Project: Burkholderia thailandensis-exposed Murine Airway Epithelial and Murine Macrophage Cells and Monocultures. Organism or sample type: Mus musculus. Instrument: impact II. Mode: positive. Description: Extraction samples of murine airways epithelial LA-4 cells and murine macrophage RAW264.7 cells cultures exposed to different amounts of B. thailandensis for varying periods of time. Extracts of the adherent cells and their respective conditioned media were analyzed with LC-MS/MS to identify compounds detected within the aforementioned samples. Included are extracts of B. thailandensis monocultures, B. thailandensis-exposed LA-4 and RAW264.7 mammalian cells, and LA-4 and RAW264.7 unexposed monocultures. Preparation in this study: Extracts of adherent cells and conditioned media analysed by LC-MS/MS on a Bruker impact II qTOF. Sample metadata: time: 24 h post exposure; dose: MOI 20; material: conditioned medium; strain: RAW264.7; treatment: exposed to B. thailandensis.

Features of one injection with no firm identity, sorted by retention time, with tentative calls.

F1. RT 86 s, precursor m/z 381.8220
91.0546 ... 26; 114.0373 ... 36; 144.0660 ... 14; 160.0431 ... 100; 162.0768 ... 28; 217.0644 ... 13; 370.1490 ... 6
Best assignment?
By mass alone: 144.0660 C6H10NO3+, 91.0546 C7H7+. Possible markers: 91.0546 (benzyl or tropylium).

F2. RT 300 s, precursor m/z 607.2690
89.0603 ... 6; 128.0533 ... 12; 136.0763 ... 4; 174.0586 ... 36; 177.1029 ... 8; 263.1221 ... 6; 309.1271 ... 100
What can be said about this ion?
By mass alone: 89.0603 C4H9O2+. Candidate ion formulas, none certain: C30H43N2O9S+, score 0.27.

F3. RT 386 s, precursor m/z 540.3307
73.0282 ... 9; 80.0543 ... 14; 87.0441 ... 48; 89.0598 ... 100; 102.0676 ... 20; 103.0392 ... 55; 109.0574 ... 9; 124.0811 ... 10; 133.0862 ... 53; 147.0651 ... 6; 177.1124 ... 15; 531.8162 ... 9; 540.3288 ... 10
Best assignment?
Candidate ion formulas, none certain: C25H51NO9P+, score 0.58. Top candidate: [M+H]+ of C25H50NO9P. Assuming C25H51NO9P+: peaks explained: 133.0862 C6H13O3+, 103.0392 C4H7O3+, 89.0598 C4H9O2+.

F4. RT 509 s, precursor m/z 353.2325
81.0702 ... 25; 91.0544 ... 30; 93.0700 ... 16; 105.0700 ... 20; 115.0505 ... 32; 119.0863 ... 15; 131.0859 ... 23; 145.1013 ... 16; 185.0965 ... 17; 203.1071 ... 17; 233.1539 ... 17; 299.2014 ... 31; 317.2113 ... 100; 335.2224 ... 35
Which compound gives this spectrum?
Mass differences fit H2O to 335.2224, 2 H2O to 317.2113, 3 H2O to 299.2014. Fragment formulas: 335.2224 C20H31O4+, 317.2113 C20H29O3+, 299.2014 C20H27O2+, 131.0859 C10H11+, 91.0544 C7H7+, 81.0702 C6H9+. C20H33O5+; most likely C20H32O5 as [M+H]+. No structure assigned. (p = 0.82).
Possible structures for C20H32O5 [M+H]+ (probability): 0.30 13,14-dihydro-15-keto Prostaglandin E2, CCCCCC(=O)CCC1C(O)CC(=O)C1CC=CCCCC(=O)O | 0.07 Thromboxane A2, CCCCCC(O)C=CC1OC2CC(O2)C1CC=CCCCC(=O)O | 0.03 PGI2, CCCCCC(O)C=CC1C(O)CC2OC(=CCCCC(=O)O)CC21 | 0.60 none of these

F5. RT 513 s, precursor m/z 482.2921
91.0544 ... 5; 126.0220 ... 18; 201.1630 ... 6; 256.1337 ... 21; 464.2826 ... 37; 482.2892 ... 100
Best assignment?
Mass differences fit H2O to 464.2826. Candidate ion formulas, none certain: C26H44NO5S+, score 0.57. Assuming C26H44NO5S+: fragments: 464.2826 C26H42NO4S+, 256.1337 C16H18NO2+, 126.0220 C2H8NO3S+.
